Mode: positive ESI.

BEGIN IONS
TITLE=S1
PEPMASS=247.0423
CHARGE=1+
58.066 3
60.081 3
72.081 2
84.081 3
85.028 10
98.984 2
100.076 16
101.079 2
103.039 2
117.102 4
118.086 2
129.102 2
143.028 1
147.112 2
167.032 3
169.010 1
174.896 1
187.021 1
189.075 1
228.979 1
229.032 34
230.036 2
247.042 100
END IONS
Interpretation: C7H12NaO8+; most likely C7H12O8 as [M+Na]+. No structure assigned. Estimated probability 0.74. Elutes at 0.3 min.
Chance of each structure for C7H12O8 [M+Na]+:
2,3-dihydroxy-3-(3,4,5-trihydroxyoxolan-2-yl)propanoic acid, O=C(O)C(O)C(O)C1OC(O)C(O)C1O, p=9%
O=C(O)OCC1OC(O)C(O)C(O)C1O, p=4%
2,3,4,5,6-pentahydroxy-7-oxoheptanoic acid, O=CC(O)C(O)C(O)C(O)C(O)C(=O)O, p=3%
other, p=84%
Peak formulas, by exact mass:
85.028 C4H5O2+
103.039 C4H7O3+
167.032 C6H8NaO4+
229.032 C7H10NaO7+
247.042 C7H12NaO8+ (precursor)

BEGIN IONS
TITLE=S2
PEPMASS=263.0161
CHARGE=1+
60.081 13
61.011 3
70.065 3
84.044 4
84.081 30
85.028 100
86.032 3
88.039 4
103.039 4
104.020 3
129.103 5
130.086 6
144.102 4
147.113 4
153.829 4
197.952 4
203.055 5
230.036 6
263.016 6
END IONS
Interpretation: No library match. Ranked ion formulas (unconfirmed): C8H11N2O4S2+ (score 0.11, explains 63%). By mass alone: 85.028 C4H5O2+, 60.081 C3H10N+. Often a marker: 85.028 (the acylcarnitine marker); isomers are possible. Elutes at 0.3 min.

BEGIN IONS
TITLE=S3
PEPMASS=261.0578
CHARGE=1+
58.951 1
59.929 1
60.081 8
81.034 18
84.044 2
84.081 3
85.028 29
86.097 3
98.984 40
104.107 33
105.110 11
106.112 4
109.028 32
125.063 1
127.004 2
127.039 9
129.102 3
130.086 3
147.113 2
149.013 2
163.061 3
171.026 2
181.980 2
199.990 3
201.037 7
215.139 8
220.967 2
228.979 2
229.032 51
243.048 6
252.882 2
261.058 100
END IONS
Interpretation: C8H14NaO8+; most likely C8H14O8 as [M+Na]+. No structure assigned. Estimated probability 0.89. Elutes at 0.3 min.
Chance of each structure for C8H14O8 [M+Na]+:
mucic acid dimethyl ester, COC(=O)C(O)C(O)C(O)C(O)C(=O)OC, p=21%
other, p=79%
Peak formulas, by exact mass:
81.034 C5H5O+
85.028 C4H5O2+
109.028 C6H5O2+
127.039 C6H7O3+
163.061 C6H11O5+
201.037 C6H10NaO6+
229.032 C7H10NaO7+
243.048 C8H12NaO7+
261.058 C8H14NaO8+ (precursor)

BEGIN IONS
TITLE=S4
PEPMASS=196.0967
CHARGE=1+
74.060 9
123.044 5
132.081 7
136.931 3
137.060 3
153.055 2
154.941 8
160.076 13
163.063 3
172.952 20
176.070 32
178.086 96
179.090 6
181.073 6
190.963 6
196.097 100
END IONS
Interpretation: [M+H]+ of C10H13NO3; best candidate, uncertain: N-methyl-4,6,7-trihydroxy-1,2,3,4-tetrahydroisoquinoline, CN1Cc2cc(O)c(O)cc2C(O)C1. Estimated probability 0.55. Elutes at 0.3 min.
Chance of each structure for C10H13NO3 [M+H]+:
N-methyl-4,6,7-trihydroxy-1,2,3,4-tetrahydroisoquinoline, CN1Cc2cc(O)c(O)cc2C(O)C1, p=55%
2-methyl-3,4-dihydro-1H-isoquinoline-4,7,8-triol, CN1Cc2c(ccc(O)c2O)C(O)C1, p=9%
CN1Cc2cc(O)c(O)cc2CC1O (in silico), p=3%
other, p=33%
Peak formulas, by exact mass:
74.060 C3H8NO+
123.044 C7H7O2+
132.081 C9H10N+
160.076 C10H10NO+
178.086 C10H12NO2+
196.097 C10H14NO3+ (precursor)

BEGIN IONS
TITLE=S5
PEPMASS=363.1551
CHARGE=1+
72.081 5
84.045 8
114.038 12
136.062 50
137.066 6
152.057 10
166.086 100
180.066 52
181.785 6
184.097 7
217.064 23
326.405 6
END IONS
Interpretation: [2M+H]+ of C9H11NO3; best candidate, uncertain: Tyrosine, NC(Cc1ccc(O)cc1)C(=O)O. This ion alone may not settle the call. Estimated probability 0.56. Elutes at 0.3 min.
Peak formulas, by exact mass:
72.081 C4H10N+
84.045 C4H6NO+
152.057 C7H8N2O2+•
166.086 C9H12NO2+
180.066 C9H10NO3+
184.097 C9H14NO3+
217.064 C16H9O+

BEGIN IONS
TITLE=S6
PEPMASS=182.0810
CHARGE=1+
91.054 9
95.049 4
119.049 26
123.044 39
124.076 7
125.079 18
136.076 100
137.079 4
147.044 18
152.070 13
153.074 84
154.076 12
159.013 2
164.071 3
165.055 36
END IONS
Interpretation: [M+H]+ of C9H11NO3, probably Tyrosine, NC(Cc1ccc(O)cc1)C(=O)O. Estimated probability 0.72. Elutes at 0.3 min.
Chance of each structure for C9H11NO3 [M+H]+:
Tyrosine, NC(Cc1ccc(O)cc1)C(=O)O, p=72%
other, p=28%
Peak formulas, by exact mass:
91.054 C7H7+ benzyl/tropylium
95.049 C6H7O+
119.049 C8H7O+
123.044 C7H7O2+
124.076 C7H10NO+
136.076 C8H10NO+ tyrosine immonium
147.044 C9H7O2+
152.070 C8H10NO2+
165.055 C9H9O3+

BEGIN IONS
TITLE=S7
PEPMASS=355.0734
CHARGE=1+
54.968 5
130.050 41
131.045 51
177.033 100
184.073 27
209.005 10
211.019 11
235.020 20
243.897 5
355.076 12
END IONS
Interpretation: Likely Cys-Gly disulfide, NC(CSSCC(N)C(=O)NCC(=O)O)C(=O)NCC(=O)O or a close isomer (C10H18N4O6S2, [M+H]+). Estimated probability 0.71. Elutes at 0.4 min.
Chance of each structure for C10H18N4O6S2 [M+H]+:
Cys-Gly disulfide, NC(CSSCC(N)C(=O)NCC(=O)O)C(=O)NCC(=O)O, p=71%
other, p=29%
Peak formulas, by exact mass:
130.050 C5H8NO3+
131.045 C4H7N2O3+
177.033 C5H9N2O3S+
209.005 C5H9N2O3S2+
235.020 C7H11N2O3S2+
355.076 C10H19N4O6S2+ (precursor)

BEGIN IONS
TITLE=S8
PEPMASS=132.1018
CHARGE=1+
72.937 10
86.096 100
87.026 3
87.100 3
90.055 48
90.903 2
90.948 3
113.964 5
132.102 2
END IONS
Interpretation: Tentatively Leucine, CC(C)CC(N)C(=O)O or a related isomer (C6H13NO2, [M+H]+). Estimated probability 0.55. Elutes at 0.4 min.
Chance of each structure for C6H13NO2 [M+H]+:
Leucine, CC(C)CC(N)C(=O)O, p=55%
Isoleucine, CCC(C)C(N)C(=O)O, p=6%
other, p=39%
Peak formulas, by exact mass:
86.096 C5H12N+
90.055 C3H8NO2+
132.102 C6H14NO2+ (precursor)

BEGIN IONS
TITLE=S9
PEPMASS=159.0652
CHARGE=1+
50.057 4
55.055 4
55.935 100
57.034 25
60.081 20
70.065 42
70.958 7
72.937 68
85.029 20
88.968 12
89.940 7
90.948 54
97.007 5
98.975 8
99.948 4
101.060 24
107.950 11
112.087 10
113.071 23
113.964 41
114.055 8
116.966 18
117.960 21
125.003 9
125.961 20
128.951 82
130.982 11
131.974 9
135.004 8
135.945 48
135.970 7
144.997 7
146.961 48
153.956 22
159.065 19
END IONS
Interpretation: Reads as inorganic or metal-containing ion. A better scan would help confirm this. Estimated probability 0.78. Elutes at 0.4 min.

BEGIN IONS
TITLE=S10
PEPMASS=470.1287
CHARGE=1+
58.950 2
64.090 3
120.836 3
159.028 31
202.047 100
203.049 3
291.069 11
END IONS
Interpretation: Best ion formula, uncertain: C19H21N5NaO8+. Estimated probability 0.52. Elutes at 0.4 min.
Peak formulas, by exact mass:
202.047 C9H9NNaO3+
291.069 C9H13N3O8+•

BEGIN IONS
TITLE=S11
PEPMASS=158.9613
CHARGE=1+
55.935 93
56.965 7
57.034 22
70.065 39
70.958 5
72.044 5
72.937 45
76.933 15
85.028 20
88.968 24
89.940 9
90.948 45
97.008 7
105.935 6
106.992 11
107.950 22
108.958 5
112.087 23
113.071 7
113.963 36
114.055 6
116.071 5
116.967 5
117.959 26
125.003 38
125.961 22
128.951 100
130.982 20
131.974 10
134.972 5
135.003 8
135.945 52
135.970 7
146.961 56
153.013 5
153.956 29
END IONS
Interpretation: Reads as inorganic or metal-containing ion. Estimated probability 0.80. Elutes at 0.4 min.

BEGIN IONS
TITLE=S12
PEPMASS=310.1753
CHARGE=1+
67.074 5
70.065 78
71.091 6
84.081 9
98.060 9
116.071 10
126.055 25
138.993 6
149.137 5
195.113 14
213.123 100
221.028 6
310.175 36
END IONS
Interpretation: Likely Pro-Pro-Pro, O=C(O)C1CCCN1C(=O)C1CCCN1C(=O)C1CCCN1 or a close isomer (C15H23N3O4, [M+H]+). Estimated probability 0.78. Elutes at 0.4 min.
Chance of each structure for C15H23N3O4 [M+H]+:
Pro-Pro-Pro, O=C(O)C1CCCN1C(=O)C1CCCN1C(=O)C1CCCN1, p=78%
other, p=22%
Peak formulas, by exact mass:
70.065 C4H8N+
84.081 C5H10N+
98.060 C5H8NO+
116.071 C5H10NO2+
126.055 C6H8NO2+
195.113 C10H15N2O2+
213.123 C10H17N2O3+
310.175 C15H24N3O4+ (precursor)

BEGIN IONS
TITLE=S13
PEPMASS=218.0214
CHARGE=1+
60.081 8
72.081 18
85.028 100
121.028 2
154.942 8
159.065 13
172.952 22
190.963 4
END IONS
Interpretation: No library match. Ranked ion formulas (unconfirmed): C7H9NO5P+ (score 0.17, explains 29%). By mass alone: 85.028 C4H5O2+. Often a marker: 85.028 (the acylcarnitine marker); isomers are possible. Elutes at 0.4 min.

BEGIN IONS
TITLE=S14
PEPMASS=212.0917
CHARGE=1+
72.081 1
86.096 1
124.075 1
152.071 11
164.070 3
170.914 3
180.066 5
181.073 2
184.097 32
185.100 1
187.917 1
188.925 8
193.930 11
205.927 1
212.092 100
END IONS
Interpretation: C10H14NO4+; most likely C10H13NO4 as [M+H]+. No structure assigned. A better scan would help confirm this. Estimated probability 0.91. Elutes at 0.4 min.
Chance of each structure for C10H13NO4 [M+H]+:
2-(2,5-dioxopyrrol-1-yl)-4-methylpentanoic acid, CC(C)CC(C(=O)O)N1C(=O)C=CC1=O, p=16%
2-(2,5-dioxopyrrol-1-yl)-3-methylpentanoic acid, CCC(C)C(C(=O)O)N1C(=O)C=CC1=O, p=7%
other, p=77%
Peak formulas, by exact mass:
152.071 C8H10NO2+
164.070 C9H10NO2+
180.066 C9H10NO3+
184.097 C9H14NO3+
212.092 C10H14NO4+ (precursor)

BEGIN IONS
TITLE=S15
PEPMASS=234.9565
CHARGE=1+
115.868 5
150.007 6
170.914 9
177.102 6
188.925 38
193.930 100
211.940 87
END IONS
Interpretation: Reads as inorganic or metal-containing ion. Estimated probability 0.80. Elutes at 0.5 min.

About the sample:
Organism or sample type: Mus musculus
Instrument: Q Exactive
Method: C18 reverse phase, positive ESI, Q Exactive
Material: adrenal gland
Sex: female
Extract: methanol-water (1:1)
Project: ABX 3D Mouse Plates 17-21
Tags: Antibiotics, mouse models
